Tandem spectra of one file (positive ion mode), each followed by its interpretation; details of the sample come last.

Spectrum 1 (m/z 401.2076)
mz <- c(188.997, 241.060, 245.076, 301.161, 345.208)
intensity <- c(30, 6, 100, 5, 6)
Ion formula probably C22H34KO4+. Another ion of the same compound would help confirm this. Some main peaks are unassigned, so the spectrum may be mixed. RT 8.6 min.

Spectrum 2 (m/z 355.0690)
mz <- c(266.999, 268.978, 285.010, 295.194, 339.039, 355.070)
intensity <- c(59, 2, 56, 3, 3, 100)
Likely siloxane background ion. RT 8.7 min.

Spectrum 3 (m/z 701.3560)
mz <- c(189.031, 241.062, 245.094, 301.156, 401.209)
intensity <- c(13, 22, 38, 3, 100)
Ion formula probably C35H59O10P2+. RT 8.7 min.

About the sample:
Mass spectrometer: LTQ Velos ETD
Run type: pooled QC
Method: lipidomics LC-MS/MS positive mode
Dataset: Undiagnosed Disease Network Study Results, CSF lipidomics and metabolomics
